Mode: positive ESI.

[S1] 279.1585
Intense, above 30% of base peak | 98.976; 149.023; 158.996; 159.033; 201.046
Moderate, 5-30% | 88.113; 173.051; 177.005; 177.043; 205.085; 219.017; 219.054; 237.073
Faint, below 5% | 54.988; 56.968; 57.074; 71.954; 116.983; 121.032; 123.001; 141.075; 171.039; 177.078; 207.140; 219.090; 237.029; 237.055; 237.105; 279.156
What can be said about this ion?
Reads as calcium adduct ion (CaC10H27N2O4+). Confidence 0.73. RT 7.2 min.

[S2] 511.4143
Intense, above 30% of base peak | 369.352 [C27H45+ loss of C7H10O3]
Moderate, 5-30% | 215.173; 429.246; 494.523
Faint, below 5% | 133.103; 147.113; 161.136; 414.313
Identity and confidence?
Best ion formula, uncertain: C34H55O3+. Confidence 0.62. RT 7.2 min.
Chance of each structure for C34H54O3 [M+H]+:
C#CCCCCOC(=O)OC1CCC2(C)C(=CCC3C2CCC2(C)C(C(C)CCCC(C)C)CCC32)C1 (0.11)
something else (0.89)

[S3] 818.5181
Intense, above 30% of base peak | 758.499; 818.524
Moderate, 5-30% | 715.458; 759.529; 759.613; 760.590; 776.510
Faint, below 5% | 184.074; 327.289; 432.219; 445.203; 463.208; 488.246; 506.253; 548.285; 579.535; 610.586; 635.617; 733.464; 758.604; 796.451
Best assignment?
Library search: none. No formula scored well. Mass differences fit C2H2O to 776.510, C2H4O2 to 758.499. RT 7.3 min.

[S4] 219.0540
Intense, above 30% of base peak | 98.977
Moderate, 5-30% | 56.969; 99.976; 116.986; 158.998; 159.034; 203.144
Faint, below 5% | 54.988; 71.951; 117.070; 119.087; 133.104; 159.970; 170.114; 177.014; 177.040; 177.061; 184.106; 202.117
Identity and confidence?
Likely metal adduct ion. Confidence 0.60. RT 7.3 min.

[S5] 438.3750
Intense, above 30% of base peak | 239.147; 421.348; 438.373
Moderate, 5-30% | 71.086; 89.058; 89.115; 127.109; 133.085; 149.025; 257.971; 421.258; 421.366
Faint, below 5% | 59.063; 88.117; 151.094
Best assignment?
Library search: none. No formula scored well. Mass differences fit NH3 to 421.348. Small ions: 71.086 C5H11+. RT 7.4 min.

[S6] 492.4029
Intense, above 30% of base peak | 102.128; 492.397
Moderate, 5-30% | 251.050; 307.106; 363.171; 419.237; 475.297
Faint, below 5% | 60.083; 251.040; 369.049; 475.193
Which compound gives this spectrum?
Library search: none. Tentative formulas, best first: C30H54NO4+ (score 0.17, explains 35%). Small ions: 102.128 C6H16N+. RT 7.4 min.

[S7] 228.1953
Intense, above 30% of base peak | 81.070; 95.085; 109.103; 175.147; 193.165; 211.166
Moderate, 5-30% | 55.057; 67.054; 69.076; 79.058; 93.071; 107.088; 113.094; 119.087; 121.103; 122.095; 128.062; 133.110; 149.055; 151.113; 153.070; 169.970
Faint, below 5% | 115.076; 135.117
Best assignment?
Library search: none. No formula scored well. Small ions: 95.085 C7H11+, 81.070 C6H9+, 67.054 C5H7+. RT 7.4 min.

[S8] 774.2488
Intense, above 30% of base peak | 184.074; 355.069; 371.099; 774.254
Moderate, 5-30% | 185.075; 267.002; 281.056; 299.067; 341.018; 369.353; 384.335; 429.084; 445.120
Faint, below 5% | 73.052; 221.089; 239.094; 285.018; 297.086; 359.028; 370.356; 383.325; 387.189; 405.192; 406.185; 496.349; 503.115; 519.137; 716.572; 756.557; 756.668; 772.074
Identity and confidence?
Likely siloxane background ion. A better scan would help confirm this. Confidence 0.93. RT 7.4 min.

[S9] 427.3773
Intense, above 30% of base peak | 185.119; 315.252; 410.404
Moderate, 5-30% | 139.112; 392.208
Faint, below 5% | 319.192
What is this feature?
Best ion formula, uncertain: C26H51O4+. This spectrum alone may not be enough to confirm it. RT 7.5 min.

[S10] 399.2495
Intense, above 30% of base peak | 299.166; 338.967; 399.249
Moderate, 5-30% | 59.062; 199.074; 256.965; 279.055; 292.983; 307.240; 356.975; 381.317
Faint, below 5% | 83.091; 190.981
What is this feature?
Ion formula C18H40O7P+; adduct and structure open. A better scan would help confirm this. RT 7.6 min.

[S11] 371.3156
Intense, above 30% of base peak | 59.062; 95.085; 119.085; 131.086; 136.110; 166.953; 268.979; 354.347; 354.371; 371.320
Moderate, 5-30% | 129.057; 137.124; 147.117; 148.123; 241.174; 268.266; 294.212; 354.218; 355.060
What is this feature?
Best ion formula, uncertain: C22H43O4+. This spectrum alone may not be enough to confirm it. RT 7.7 min.

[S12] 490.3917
Intense, above 30% of base peak | 100.113 [C6H14N+]; 490.388 [C30H52NO4+ (precursor)]
Moderate, 5-30% | 83.088; 371.240; 473.270
Faint, below 5% | 113.062; 135.078; 149.022; 163.084; 205.980; 223.127; 292.122; 370.052; 370.203; 371.253; 371.261; 391.271; 393.321; 429.118; 455.385; 473.134
What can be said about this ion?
Likely formula C30H51NO4 ([M+H]+, ion C30H52NO4+). A better scan would help confirm this. Confidence 0.70. RT 7.8 min.

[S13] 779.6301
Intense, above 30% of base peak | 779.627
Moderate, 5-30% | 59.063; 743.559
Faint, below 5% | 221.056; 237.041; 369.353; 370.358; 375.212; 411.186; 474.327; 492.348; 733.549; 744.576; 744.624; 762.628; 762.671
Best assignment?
Ion formula C49H83N2O5+; adduct and structure open. This ion alone may not settle the call. RT 7.9 min.

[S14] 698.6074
Intense, above 30% of base peak | 367.335 [C27H43+]; 369.350 [C27H45+]
Moderate, 5-30% | 161.130; 165.167; 330.205 [C20H28NO3+]; 369.366; 370.351; 425.335; 551.497; 579.516 [C40H67O2+ loss of C5H13NO2]; 645.550; 663.545; 663.577; 680.587; 681.578
Faint, below 5% | 147.115; 159.114; 163.151; 205.193; 243.213; 277.221; 287.271; 385.341; 425.325; 680.633
Annotation?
Likely formula C45H76O4 ([M+NH4]+, ion C45H80NO4+). Likely class: Steroids and steroid derivatives. A better scan would help confirm this. Confidence 0.92. RT 7.9 min.

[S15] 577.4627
Intense, above 30% of base peak | 369.351 [C27H45+]; 577.461 [C39H61O3+ (precursor)]
Moderate, 5-30% | 147.117 [C11H15+]
Faint, below 5% | 69.071; 81.080; 95.086; 121.101; 135.118; 137.135; 161.133 [C12H17+]; 173.145; 175.147; 179.174; 203.185; 209.116; 215.177; 243.213; 257.228; 265.250; 265.283; 287.272; 370.348; 409.160; 559.563; 575.646
Which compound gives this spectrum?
Best ion formula, uncertain: C39H61O3+. Confidence 0.56. RT 8.0 min.
Chance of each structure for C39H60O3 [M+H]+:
CC(C)CCCC(C)C1CCC2C3CC=C4CC(OC(=O)CCCCCOc5ccccc5)CCC4(C)C3CCC12C (0.29)
CCCCCOc1ccc(C(=O)OC2CCC3(C)C(=CCC4C3CCC3(C)C(C(C)CCCC(C)C)CCC43)C2)cc1 (0.11)
something else (0.60)

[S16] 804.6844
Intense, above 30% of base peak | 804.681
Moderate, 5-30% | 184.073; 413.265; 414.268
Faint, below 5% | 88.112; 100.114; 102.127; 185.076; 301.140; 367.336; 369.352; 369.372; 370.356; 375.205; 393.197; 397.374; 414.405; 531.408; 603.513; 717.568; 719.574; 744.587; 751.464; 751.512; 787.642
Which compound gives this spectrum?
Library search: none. No formula scored well. Small ions: 102.127 C6H16N+, 88.112 C5H14N+. RT 8.2 min.

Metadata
Sample origin: Rattus norvegicus
This injection: genotype: high capacity runner; material: plasma; feeding state: Fast; time: 52 weeks of diet; treatment: caloric restriction 40%; method: reversed phase LC-QTOF
Dataset: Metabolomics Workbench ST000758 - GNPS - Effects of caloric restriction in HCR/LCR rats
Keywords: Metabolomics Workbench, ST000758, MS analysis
